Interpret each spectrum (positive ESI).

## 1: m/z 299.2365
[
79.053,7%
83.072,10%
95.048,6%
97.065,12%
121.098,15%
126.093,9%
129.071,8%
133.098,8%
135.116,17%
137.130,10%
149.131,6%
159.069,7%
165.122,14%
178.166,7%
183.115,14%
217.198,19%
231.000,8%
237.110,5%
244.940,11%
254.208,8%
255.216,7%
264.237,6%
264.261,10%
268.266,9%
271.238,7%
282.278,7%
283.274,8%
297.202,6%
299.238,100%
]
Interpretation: Tentative composition C21H31O+. Another ion of the same compound would help confirm this. Retention time: 5.7 min.

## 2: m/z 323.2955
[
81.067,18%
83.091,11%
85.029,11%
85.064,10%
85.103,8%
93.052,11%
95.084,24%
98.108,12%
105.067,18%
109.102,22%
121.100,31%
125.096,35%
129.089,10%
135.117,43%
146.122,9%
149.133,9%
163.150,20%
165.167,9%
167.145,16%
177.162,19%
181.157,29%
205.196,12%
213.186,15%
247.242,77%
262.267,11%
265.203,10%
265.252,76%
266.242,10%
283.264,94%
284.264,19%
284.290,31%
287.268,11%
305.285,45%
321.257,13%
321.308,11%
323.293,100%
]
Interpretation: Tentative composition C21H39O2+. Confidence 0.88. Retention time: 7.8 min.
Assigned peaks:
- m/z 85.064 C5H9O+
- m/z 109.102 C8H13+
- m/z 121.100 C9H13+
- m/z 125.096 C8H13O+
- m/z 135.117 C10H15+
- m/z 149.133 C11H17+
- m/z 247.242 C18H31+ (C3H8O2 lost)
- m/z 265.252 C18H33O+ (C3H6O lost)
- m/z 283.264 C18H35O2+ (C3H4 lost)
- m/z 305.285 C21H37O+ (H2O lost)
- m/z 323.293 C21H39O2+ (precursor)

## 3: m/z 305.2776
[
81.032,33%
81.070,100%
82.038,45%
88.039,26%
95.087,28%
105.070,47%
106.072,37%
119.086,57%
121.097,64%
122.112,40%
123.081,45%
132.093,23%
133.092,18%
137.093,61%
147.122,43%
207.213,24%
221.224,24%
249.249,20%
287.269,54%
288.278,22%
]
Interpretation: Small ions: 105.070 C8H9+, 88.039 C3H6NO2+, 81.070 C6H9+. Retention time: 7.8 min.

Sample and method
Organism or sample type: Homo sapiens
MS platform: maXis impact HD
Preparation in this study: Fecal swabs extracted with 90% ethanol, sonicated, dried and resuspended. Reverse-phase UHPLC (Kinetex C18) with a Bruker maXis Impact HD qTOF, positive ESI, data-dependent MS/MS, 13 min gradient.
Material: stool (fecal swab)
Extract: 90% ethanol-water
Method: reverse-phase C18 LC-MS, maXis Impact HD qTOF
Data set: American Gut Phase 1 - Metabolomics
Repository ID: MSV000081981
